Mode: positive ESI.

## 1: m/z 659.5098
strong (>30%): 79.0545 [C6H7+] 81.0702 [C6H9+] 93.0701 [C7H9+] 95.0857 [C7H11+] 105.0702 [C8H9+] 107.0857 [C8H11+] 109.1013 [C8H13+] 119.0857 [C9H11+] 121.1014 [C9H13+] 133.1014 [C10H13+] 135.1169 [C10H15+] 149.1328 [C11H17+] 369.3526 387.3622
Annotation?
Ion formula probably C37H71O9+. Another ion of the same compound would help confirm this. Confidence 0.67. Observed at 564 s.

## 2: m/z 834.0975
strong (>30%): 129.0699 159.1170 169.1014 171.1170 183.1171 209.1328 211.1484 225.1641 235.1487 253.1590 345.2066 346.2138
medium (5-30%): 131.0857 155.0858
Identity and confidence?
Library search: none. Formula: undetermined. Low-mass fragments fit 171.1170 C13H15+, 169.1014 C13H13+, 159.1170 C12H15+, 155.0858 C12H11+, 131.0857 C10H11+, 129.0699 C10H9+. Observed at 564 s.

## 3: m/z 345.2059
strong (>30%): 97.1013 [C7H13+] 125.0962 [C8H13O+] 189.1123 [C9H17O4+ loss of C12H12] 345.2052 [C21H29O4+ precursor]
medium (5-30%): 81.0701 [C6H9+] 83.0857 [C6H11+] 93.0700 [C7H9+] 95.0856 [C7H11+] 107.0856 [C8H11+] 121.1013 [C9H13+] 139.1119 [C9H15O+] 153.0912 [C9H13O2+ loss of C12H16O2] 171.1017 [C9H15O3+ loss of C12H14O] 211.1483 [C16H19+ loss of C5H10O4]
What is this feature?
Composition C21H29O4+; not identified further. A better scan would help confirm this. Confidence 0.91. Observed at 564 s.

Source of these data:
Source given for the study: environmental samples
Mass spectrometer: Q Exactive
Preparation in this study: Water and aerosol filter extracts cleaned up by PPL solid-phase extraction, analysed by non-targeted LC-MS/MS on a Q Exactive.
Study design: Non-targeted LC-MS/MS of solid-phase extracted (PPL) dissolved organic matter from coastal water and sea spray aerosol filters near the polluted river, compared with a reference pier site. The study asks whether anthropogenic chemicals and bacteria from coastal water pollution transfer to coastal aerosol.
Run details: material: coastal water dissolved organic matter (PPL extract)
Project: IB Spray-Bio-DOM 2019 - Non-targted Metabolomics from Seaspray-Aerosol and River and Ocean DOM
